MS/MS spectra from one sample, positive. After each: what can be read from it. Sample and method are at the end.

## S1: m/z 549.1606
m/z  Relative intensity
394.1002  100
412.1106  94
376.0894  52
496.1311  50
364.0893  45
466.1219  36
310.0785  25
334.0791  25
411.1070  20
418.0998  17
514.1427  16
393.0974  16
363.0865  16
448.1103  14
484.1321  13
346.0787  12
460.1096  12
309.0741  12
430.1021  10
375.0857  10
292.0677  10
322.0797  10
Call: Composition C26H29O13+; not identified further. This scan alone may not settle the call. Some main peaks are unassigned, so the spectrum may be mixed. Retention 263 s.

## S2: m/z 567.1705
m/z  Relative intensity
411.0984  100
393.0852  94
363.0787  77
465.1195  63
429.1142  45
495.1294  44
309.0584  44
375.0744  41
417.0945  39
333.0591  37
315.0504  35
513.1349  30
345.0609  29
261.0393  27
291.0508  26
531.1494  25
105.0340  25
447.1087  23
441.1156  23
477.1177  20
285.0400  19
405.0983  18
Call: Ion formula probably C24H32NaO14+. This scan alone may not settle the call. Retention 263 s.

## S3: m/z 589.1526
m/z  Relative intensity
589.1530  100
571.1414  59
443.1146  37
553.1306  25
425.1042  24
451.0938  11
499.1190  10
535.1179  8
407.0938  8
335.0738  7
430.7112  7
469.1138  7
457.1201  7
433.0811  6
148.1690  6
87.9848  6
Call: Composition C26H30NaO14+; not identified further. This scan alone may not settle the call. Retention 263 s.

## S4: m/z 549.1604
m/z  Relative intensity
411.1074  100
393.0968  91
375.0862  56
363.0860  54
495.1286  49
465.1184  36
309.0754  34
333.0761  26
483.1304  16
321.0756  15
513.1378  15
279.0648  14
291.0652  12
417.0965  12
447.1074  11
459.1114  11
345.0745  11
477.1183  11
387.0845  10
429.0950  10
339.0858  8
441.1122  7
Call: Tentatively O=c1cc(-c2ccccc2)oc2c(C3OC(CO)C(O)C(O)C3O)c(O)c(C3OC(CO)C(O)C3O)c(O)c12 or a related isomer (C26H28O13, [M+H]+). Retention 264 s.
Structure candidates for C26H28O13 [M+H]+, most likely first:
  Chrysin 6-C-arabinoside 8-C-glucoside, O=c1cc(-c2ccccc2)oc2c(C3OC(CO)C(O)C(O)C3O)c(O)c(C3OCC(O)C(O)C3O)c(O)c12 (0.12)
  Chrysin 6-C-glucoside 8-C-arabinoside, O=c1cc(-c2ccccc2)oc2c(C3OCC(O)C(O)C3O)c(O)c(C3OC(CO)C(O)C(O)C3O)c(O)c12 (0.11)
  O=c1cc(-c2ccccc2)oc2c(C3OC(CO)C(O)C3O)c(O)c(C3OC(CO)C(O)C(O)C3O)c(O)c12 (0.06)
  O=c1cc(-c2ccccc2)oc2c(C3OC(CO)C(O)C(O)C3O)c(O)c(C3OC(CO)C(O)C3O)c(O)c12 (0.06)
  none of these (0.65)
Annotated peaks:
  495.1286 C26H23O10+ (loss of 3 H2O)
  483.1304 C25H23O10+ (loss of CH6O3)
  477.1183 C26H21O9+ (loss of H8O4)
  465.1184 C25H21O9+ (loss of CH8O4)
  447.1074 C25H19O8+
  417.0965 C24H17O7+
  411.1074 C22H19O8+
  339.0858 C19H15O6+
  321.0756 C19H13O5+
  309.0754 C18H13O5+
  291.0652 C18H11O4+
  279.0648 C17H11O4+

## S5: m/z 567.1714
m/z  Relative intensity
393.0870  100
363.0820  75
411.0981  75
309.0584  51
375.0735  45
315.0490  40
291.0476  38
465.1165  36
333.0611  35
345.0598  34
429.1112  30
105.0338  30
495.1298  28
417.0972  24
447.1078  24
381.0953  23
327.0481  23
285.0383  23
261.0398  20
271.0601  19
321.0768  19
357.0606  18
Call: Ion formula probably C26H31O14+. Another ion of the same compound would help confirm this. Retention 264 s.

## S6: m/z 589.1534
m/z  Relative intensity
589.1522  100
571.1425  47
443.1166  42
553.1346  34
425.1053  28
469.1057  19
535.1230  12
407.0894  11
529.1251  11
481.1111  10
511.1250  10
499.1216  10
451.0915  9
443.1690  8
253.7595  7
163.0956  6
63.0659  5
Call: C26H30NaO14+; most likely C26H30O14 as [M+Na]+. No structure assigned. Retention 264 s.
Structure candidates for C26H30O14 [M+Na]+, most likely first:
  O=C1CC(c2ccc(O)cc2)Oc2c1c(O)c(C1OCC(O)C(O)C1O)c(O)c2C1OC(CO)C(O)C(O)C1O (0.07)
  O=C1c2c(O)c(C3OC(CO)C(O)C(O)C3O)c(O)c(C3OCC(O)C(O)C3O)c2OC(c2ccccc2)C1O (0.04)
  O=C1CC(c2ccc(O)cc2)Oc2c1c(O)c(C1OC(CO)C(O)C(O)C1O)c(O)c2C1OCC(O)C(O)C1O (0.04)
  none of these (0.85)
Annotated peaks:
  589.1522 C26H30NaO14+ (precursor)
  571.1425 C26H28NaO13+ (loss of H2O)
  511.1250 C26H23O11+ (loss of H7NaO3)
  499.1216 C23H24NaO11+ (loss of C3H6O3)
  481.1111 C23H22NaO10+
  443.1690 C22H28NaO8+
  443.1166 C17H24NaO12+
  425.1053 C17H22NaO11+

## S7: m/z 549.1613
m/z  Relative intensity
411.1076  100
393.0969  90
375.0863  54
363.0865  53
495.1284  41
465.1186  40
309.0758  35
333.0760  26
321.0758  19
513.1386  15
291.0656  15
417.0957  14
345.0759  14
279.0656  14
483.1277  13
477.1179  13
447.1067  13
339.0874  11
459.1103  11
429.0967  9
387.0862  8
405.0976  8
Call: Tentatively O=c1cc(-c2ccccc2)oc2c(C3OC(CO)C(O)C(O)C3O)c(O)c(C3OC(CO)C(O)C3O)c(O)c12 or a related isomer (C26H28O13, [M+H]+). Retention 265 s.
Structure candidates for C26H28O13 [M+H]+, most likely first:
  Chrysin 6-C-arabinoside 8-C-glucoside, O=c1cc(-c2ccccc2)oc2c(C3OC(CO)C(O)C(O)C3O)c(O)c(C3OCC(O)C(O)C3O)c(O)c12 (0.12)
  Chrysin 6-C-glucoside 8-C-arabinoside, O=c1cc(-c2ccccc2)oc2c(C3OCC(O)C(O)C3O)c(O)c(C3OC(CO)C(O)C(O)C3O)c(O)c12 (0.11)
  O=c1cc(-c2ccccc2)oc2c(C3OC(CO)C(O)C3O)c(O)c(C3OC(CO)C(O)C(O)C3O)c(O)c12 (0.06)
  O=c1cc(-c2ccccc2)oc2c(C3OC(CO)C(O)C(O)C3O)c(O)c(C3OC(CO)C(O)C3O)c(O)c12 (0.06)
  none of these (0.65)
Annotated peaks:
  513.1386 C26H25O11+ (loss of 2 H2O)
  495.1284 C26H23O10+ (loss of 3 H2O)
  477.1179 C26H21O9+ (loss of H8O4)
  465.1186 C25H21O9+ (loss of CH8O4)
  447.1067 C25H19O8+
  429.0967 C25H17O7+
  411.1076 C22H19O8+
  405.0976 C23H17O7+
  387.0862 C23H15O6+
  339.0874 C19H15O6+
  321.0758 C19H13O5+
  309.0758 C18H13O5+
  291.0656 C18H11O4+
  279.0656 C17H11O4+

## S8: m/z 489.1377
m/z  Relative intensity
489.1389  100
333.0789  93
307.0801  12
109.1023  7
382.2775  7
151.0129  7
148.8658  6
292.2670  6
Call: Ion formula probably C22H26NaO11+. This scan alone may not settle the call. Retention 265 s.
Annotated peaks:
  489.1389 C22H26NaO11+ (precursor)
  333.0789 C11H18NaO10+
  307.0801 C13H16NaO7+
  109.1023 C8H13+

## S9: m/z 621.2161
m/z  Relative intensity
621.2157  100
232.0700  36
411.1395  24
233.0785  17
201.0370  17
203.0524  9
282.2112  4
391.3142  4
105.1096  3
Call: C28H38NaO14+; most likely C28H38O14 as [M+Na]+. No structure assigned. Retention 266 s.

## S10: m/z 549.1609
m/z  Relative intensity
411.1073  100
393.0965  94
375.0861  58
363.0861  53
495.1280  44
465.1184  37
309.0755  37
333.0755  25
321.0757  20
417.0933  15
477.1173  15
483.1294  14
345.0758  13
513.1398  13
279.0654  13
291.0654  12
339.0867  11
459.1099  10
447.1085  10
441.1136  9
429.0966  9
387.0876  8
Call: Tentatively O=c1cc(-c2ccccc2)oc2c(C3OC(CO)C(O)C(O)C3O)c(O)c(C3OC(CO)C(O)C3O)c(O)c12 or a related isomer (C26H28O13, [M+H]+). Retention 266 s.
Structure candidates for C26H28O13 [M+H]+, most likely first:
  Chrysin 6-C-arabinoside 8-C-glucoside, O=c1cc(-c2ccccc2)oc2c(C3OC(CO)C(O)C(O)C3O)c(O)c(C3OCC(O)C(O)C3O)c(O)c12 (0.12)
  Chrysin 6-C-glucoside 8-C-arabinoside, O=c1cc(-c2ccccc2)oc2c(C3OCC(O)C(O)C3O)c(O)c(C3OC(CO)C(O)C(O)C3O)c(O)c12 (0.11)
  O=c1cc(-c2ccccc2)oc2c(C3OC(CO)C(O)C3O)c(O)c(C3OC(CO)C(O)C(O)C3O)c(O)c12 (0.06)
  O=c1cc(-c2ccccc2)oc2c(C3OC(CO)C(O)C(O)C3O)c(O)c(C3OC(CO)C(O)C3O)c(O)c12 (0.06)
  none of these (0.65)
Annotated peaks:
  513.1398 C26H25O11+ (loss of 2 H2O)
  495.1280 C26H23O10+ (loss of 3 H2O)
  483.1294 C25H23O10+ (loss of CH6O3)
  477.1173 C26H21O9+ (loss of H8O4)
  465.1184 C25H21O9+ (loss of CH8O4)
  459.1099 C26H19O8+ (loss of H10O5)
  447.1085 C25H19O8+
  429.0966 C25H17O7+
  411.1073 C22H19O8+
  387.0876 C23H15O6+
  339.0867 C19H15O6+
  321.0757 C19H13O5+
  309.0755 C18H13O5+
  291.0654 C18H11O4+
  279.0654 C17H11O4+

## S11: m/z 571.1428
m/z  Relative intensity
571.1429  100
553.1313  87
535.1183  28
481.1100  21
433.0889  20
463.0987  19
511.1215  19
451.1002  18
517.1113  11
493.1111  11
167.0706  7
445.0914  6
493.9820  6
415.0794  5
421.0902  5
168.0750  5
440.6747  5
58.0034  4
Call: Likely Chrysin 6-C-glucoside 8-C-arabinoside, O=c1cc(-c2ccccc2)oc2c(C3OCC(O)C(O)C3O)c(O)c(C3OC(CO)C(O)C(O)C3O)c(O)c12 or a close isomer (C26H28O13, [M+Na]+). Retention 266 s.
Structure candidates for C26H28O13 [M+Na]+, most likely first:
  Chrysin 6-C-glucoside 8-C-arabinoside, O=c1cc(-c2ccccc2)oc2c(C3OCC(O)C(O)C3O)c(O)c(C3OC(CO)C(O)C(O)C3O)c(O)c12 (0.07)
  Chrysin 6-C-arabinoside 8-C-glucoside, O=c1cc(-c2ccccc2)oc2c(C3OC(CO)C(O)C(O)C3O)c(O)c(C3OCC(O)C(O)C3O)c(O)c12 (0.04)
  none of these (0.89)
Annotated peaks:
  571.1429 C26H28NaO13+ (precursor)
  553.1313 C26H26NaO12+ (loss of H2O)
  511.1215 C24H24NaO11+ (loss of C2H4O2)
  493.1111 C24H22NaO10+ (loss of C2H6O3)
  481.1100 C23H22NaO10+ (loss of C3H6O3)
  451.1002 C22H20NaO9+
  433.0889 C22H18NaO8+
  421.0902 C21H18NaO8+
  167.0706 C9H11O3+

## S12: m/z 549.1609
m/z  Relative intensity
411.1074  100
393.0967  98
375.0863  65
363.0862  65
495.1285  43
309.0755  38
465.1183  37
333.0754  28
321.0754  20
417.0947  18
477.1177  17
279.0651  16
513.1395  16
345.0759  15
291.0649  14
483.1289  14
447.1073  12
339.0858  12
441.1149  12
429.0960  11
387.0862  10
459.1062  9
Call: Tentatively O=c1cc(-c2ccccc2)oc2c(C3OC(CO)C(O)C(O)C3O)c(O)c(C3OC(CO)C(O)C3O)c(O)c12 or a related isomer (C26H28O13, [M+H]+). Likely class: Flavonoids. Retention 267 s.
Structure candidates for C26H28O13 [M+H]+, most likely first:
  Chrysin 6-C-arabinoside 8-C-glucoside, O=c1cc(-c2ccccc2)oc2c(C3OC(CO)C(O)C(O)C3O)c(O)c(C3OCC(O)C(O)C3O)c(O)c12 (0.12)
  Chrysin 6-C-glucoside 8-C-arabinoside, O=c1cc(-c2ccccc2)oc2c(C3OCC(O)C(O)C3O)c(O)c(C3OC(CO)C(O)C(O)C3O)c(O)c12 (0.11)
  O=c1cc(-c2ccccc2)oc2c(C3OC(CO)C(O)C3O)c(O)c(C3OC(CO)C(O)C(O)C3O)c(O)c12 (0.06)
  O=c1cc(-c2ccccc2)oc2c(C3OC(CO)C(O)C(O)C3O)c(O)c(C3OC(CO)C(O)C3O)c(O)c12 (0.06)
  none of these (0.65)
Annotated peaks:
  513.1395 C26H25O11+ (loss of 2 H2O)
  495.1285 C26H23O10+ (loss of 3 H2O)
  483.1289 C25H23O10+ (loss of CH6O3)
  477.1177 C26H21O9+ (loss of H8O4)
  465.1183 C25H21O9+ (loss of CH8O4)
  447.1073 C25H19O8+
  411.1074 C22H19O8+
  387.0862 C23H15O6+
  339.0858 C19H15O6+
  321.0754 C19H13O5+
  309.0755 C18H13O5+
  291.0649 C18H11O4+
  279.0651 C17H11O4+

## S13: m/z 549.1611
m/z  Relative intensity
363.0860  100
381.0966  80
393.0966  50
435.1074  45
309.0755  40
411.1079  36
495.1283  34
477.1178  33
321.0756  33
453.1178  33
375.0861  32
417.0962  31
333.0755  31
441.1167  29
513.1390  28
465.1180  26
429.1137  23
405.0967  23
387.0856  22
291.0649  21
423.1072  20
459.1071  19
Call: Composition C26H29O13+; not identified further. Retention 269 s.
Annotated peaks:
  513.1390 C26H25O11+ (loss of 2 H2O)
  495.1283 C26H23O10+ (loss of 3 H2O)
  477.1178 C26H21O9+ (loss of H8O4)
  465.1180 C25H21O9+ (loss of CH8O4)
  459.1071 C26H19O8+ (loss of H10O5)
  453.1178 C24H21O9+ (loss of C2H8O4)
  435.1074 C24H19O8+
  423.1072 C23H19O8+
  417.0962 C24H17O7+
  411.1079 C22H19O8+
  405.0967 C23H17O7+
  381.0966 C21H17O7+
  321.0756 C19H13O5+
  309.0755 C18H13O5+
  291.0649 C18H11O4+

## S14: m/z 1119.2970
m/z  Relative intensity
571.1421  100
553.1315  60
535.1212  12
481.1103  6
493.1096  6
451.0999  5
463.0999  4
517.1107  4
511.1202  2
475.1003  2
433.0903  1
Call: Composition C52H56NaO26+; not identified further. Some main peaks are unassigned, so the spectrum may be mixed. Retention 269 s.

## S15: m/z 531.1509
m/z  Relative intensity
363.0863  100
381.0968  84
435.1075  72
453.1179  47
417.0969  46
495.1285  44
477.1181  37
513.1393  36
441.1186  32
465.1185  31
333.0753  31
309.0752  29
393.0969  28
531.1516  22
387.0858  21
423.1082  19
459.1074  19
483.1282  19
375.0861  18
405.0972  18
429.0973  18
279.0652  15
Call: Likely Chrysin 6-C-glucoside 8-C-arabinoside, O=c1cc(-c2ccccc2)oc2c(C3OCC(O)C(O)C3O)c(O)c(C3OC(CO)C(O)C(O)C3O)c(O)c12 or a close isomer (C26H28O13, [M+H-H2O]+). Retention 269 s.
Structure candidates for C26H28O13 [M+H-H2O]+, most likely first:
  Chrysin 6-C-glucoside 8-C-arabinoside, O=c1cc(-c2ccccc2)oc2c(C3OCC(O)C(O)C3O)c(O)c(C3OC(CO)C(O)C(O)C3O)c(O)c12 (0.24)
  Chrysin 6-C-arabinoside 8-C-glucoside, O=c1cc(-c2ccccc2)oc2c(C3OC(CO)C(O)C(O)C3O)c(O)c(C3OCC(O)C(O)C3O)c(O)c12 (0.06)
  none of these (0.70)
Annotated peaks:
  531.1516 C26H27O12+ (precursor)
  513.1393 C26H25O11+ (loss of H2O)
  495.1285 C26H23O10+ (loss of 2 H2O)
  483.1282 C25H23O10+ (loss of CH4O2)
  477.1181 C26H21O9+ (loss of 3 H2O)
  465.1185 C25H21O9+ (loss of CH6O3)
  459.1074 C26H19O8+ (loss of H8O4)
  453.1179 C24H21O9+ (loss of C2H6O3)
  441.1186 C23H21O9+ (loss of C3H6O3)
  435.1075 C24H19O8+ (loss of C2H8O4)
  429.0973 C25H17O7+
  423.1082 C23H19O8+
  417.0969 C24H17O7+
  405.0972 C23H17O7+
  393.0969 C22H17O7+
  387.0858 C23H15O6+
  381.0968 C21H17O7+
  363.0863 C21H15O6+
  333.0753 C20H13O5+
  279.0652 C17H11O4+

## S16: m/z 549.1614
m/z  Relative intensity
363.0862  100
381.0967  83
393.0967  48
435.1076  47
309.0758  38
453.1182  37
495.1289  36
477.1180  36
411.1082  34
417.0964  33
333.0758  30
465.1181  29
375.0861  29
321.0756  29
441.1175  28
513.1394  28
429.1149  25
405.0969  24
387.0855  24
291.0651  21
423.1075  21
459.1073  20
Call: Composition C26H29O13+; not identified further. Likely class: Flavonoids. Retention 270 s.
Annotated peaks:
  513.1394 C26H25O11+ (loss of 2 H2O)
  495.1289 C26H23O10+ (loss of 3 H2O)
  477.1180 C26H21O9+ (loss of H8O4)
  465.1181 C25H21O9+ (loss of CH8O4)
  459.1073 C26H19O8+ (loss of H10O5)
  453.1182 C24H21O9+ (loss of C2H8O4)
  441.1175 C23H21O9+
  435.1076 C24H19O8+
  423.1075 C23H19O8+
  417.0964 C24H17O7+
  411.1082 C22H19O8+
  405.0969 C23H17O7+
  381.0967 C21H17O7+
  321.0756 C19H13O5+
  309.0758 C18H13O5+
  291.0651 C18H11O4+

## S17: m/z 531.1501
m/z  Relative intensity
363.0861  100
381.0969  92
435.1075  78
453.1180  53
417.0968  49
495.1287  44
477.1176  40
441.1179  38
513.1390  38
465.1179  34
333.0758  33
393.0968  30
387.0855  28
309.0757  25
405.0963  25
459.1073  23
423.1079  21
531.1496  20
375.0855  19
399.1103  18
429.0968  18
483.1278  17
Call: Likely Chrysin 6-C-glucoside 8-C-arabinoside, O=c1cc(-c2ccccc2)oc2c(C3OCC(O)C(O)C3O)c(O)c(C3OC(CO)C(O)C(O)C3O)c(O)c12 or a close isomer (C26H28O13, [M+H-H2O]+). Retention 270 s.
Structure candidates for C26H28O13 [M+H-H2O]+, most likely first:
  Chrysin 6-C-glucoside 8-C-arabinoside, O=c1cc(-c2ccccc2)oc2c(C3OCC(O)C(O)C3O)c(O)c(C3OC(CO)C(O)C(O)C3O)c(O)c12 (0.24)
  Chrysin 6-C-arabinoside 8-C-glucoside, O=c1cc(-c2ccccc2)oc2c(C3OC(CO)C(O)C(O)C3O)c(O)c(C3OCC(O)C(O)C3O)c(O)c12 (0.06)
  none of these (0.70)
Annotated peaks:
  531.1496 C26H27O12+ (precursor)
  513.1390 C26H25O11+ (loss of H2O)
  495.1287 C26H23O10+ (loss of 2 H2O)
  483.1278 C25H23O10+ (loss of CH4O2)
  477.1176 C26H21O9+ (loss of 3 H2O)
  465.1179 C25H21O9+ (loss of CH6O3)
  459.1073 C26H19O8+ (loss of H8O4)
  453.1180 C24H21O9+ (loss of C2H6O3)
  441.1179 C23H21O9+ (loss of C3H6O3)
  435.1075 C24H19O8+ (loss of C2H8O4)
  429.0968 C25H17O7+
  423.1079 C23H19O8+
  417.0968 C24H17O7+
  405.0963 C23H17O7+
  393.0968 C22H17O7+
  381.0969 C21H17O7+
  363.0861 C21H15O6+
  333.0758 C20H13O5+
  309.0757 C18H13O5+

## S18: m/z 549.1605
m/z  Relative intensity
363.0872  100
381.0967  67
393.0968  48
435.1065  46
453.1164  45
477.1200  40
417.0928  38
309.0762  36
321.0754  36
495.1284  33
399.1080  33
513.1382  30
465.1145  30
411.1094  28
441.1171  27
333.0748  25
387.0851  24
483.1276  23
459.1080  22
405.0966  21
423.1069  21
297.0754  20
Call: Composition C26H29O13+; not identified further. Retention 271 s.

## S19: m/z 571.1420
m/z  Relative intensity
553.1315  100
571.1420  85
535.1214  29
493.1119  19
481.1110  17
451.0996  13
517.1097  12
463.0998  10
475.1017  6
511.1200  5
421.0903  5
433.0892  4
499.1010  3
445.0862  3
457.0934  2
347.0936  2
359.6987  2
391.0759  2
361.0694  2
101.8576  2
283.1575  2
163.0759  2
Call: Likely Chrysin 6-C-glucoside 8-C-arabinoside, O=c1cc(-c2ccccc2)oc2c(C3OCC(O)C(O)C3O)c(O)c(C3OC(CO)C(O)C(O)C3O)c(O)c12 or a close isomer (C26H28O13, [M+Na]+). Retention 271 s.
Structure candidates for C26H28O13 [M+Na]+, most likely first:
  Chrysin 6-C-glucoside 8-C-arabinoside, O=c1cc(-c2ccccc2)oc2c(C3OCC(O)C(O)C3O)c(O)c(C3OC(CO)C(O)C(O)C3O)c(O)c12 (0.07)
  Chrysin 6-C-arabinoside 8-C-glucoside, O=c1cc(-c2ccccc2)oc2c(C3OC(CO)C(O)C(O)C3O)c(O)c(C3OCC(O)C(O)C3O)c(O)c12 (0.04)
  none of these (0.89)
Annotated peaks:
  571.1420 C26H28NaO13+ (precursor)
  553.1315 C26H26NaO12+ (loss of H2O)
  493.1119 C24H22NaO10+ (loss of C2H6O3)
  481.1110 C23H22NaO10+ (loss of C3H6O3)
  463.0998 C23H20NaO9+
  451.0996 C22H20NaO9+
  433.0892 C22H18NaO8+
  421.0903 C21H18NaO8+

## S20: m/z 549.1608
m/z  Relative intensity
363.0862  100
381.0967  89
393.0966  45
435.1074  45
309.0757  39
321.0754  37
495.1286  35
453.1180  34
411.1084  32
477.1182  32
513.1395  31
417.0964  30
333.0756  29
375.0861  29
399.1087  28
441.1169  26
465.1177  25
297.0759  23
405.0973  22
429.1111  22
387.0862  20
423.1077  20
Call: Composition C26H29O13+; not identified further. Likely class: Flavonoids. Retention 272 s.
Annotated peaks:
  513.1395 C26H25O11+ (loss of 2 H2O)
  495.1286 C26H23O10+ (loss of 3 H2O)
  477.1182 C26H21O9+ (loss of H8O4)
  465.1177 C25H21O9+ (loss of CH8O4)
  453.1180 C24H21O9+ (loss of C2H8O4)
  435.1074 C24H19O8+
  423.1077 C23H19O8+
  417.0964 C24H17O7+
  411.1084 C22H19O8+
  405.0973 C23H17O7+
  399.1087 C21H19O8+
  387.0862 C23H15O6+
  381.0967 C21H17O7+
  321.0754 C19H13O5+
  309.0757 C18H13O5+
  297.0759 C17H13O5+

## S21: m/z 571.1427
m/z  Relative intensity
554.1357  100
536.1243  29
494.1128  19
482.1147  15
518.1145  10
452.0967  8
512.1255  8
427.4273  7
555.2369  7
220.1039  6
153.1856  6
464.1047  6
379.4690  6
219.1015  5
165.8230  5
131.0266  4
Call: Composition C26H28NaO13+; not identified further. This scan alone may not settle the call. Retention 273 s.

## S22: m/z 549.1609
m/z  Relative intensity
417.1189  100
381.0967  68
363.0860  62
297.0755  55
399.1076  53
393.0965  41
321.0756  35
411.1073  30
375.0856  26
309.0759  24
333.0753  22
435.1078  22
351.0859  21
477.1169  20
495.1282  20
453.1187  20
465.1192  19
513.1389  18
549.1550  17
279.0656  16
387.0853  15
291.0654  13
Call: Tentatively Chrysin 6-C-arabinoside 8-C-glucoside, O=c1cc(-c2ccccc2)oc2c(C3OC(CO)C(O)C(O)C3O)c(O)c(C3OCC(O)C(O)C3O)c(O)c12 or a related isomer (C26H28O13, [M+H]+). Likely class: Flavonoids. Retention 274 s.
Annotated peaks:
  549.1550 C26H29O13+ (precursor)
  513.1389 C26H25O11+ (loss of 2 H2O)
  495.1282 C26H23O10+ (loss of 3 H2O)
  465.1192 C25H21O9+ (loss of CH8O4)
  453.1187 C24H21O9+ (loss of C2H8O4)
  435.1078 C24H19O8+
  417.1189 C21H21O9+
  411.1073 C22H19O8+
  399.1076 C21H19O8+
  381.0967 C21H17O7+
  351.0859 C20H15O6+
  321.0756 C19H13O5+
  309.0759 C18H13O5+
  297.0755 C17H13O5+
  291.0654 C18H11O4+
  279.0656 C17H11O4+

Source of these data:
Organism or sample type: Holmskioldia sanguinea
Mass spectrometer: Orbitrap Fusion
Sample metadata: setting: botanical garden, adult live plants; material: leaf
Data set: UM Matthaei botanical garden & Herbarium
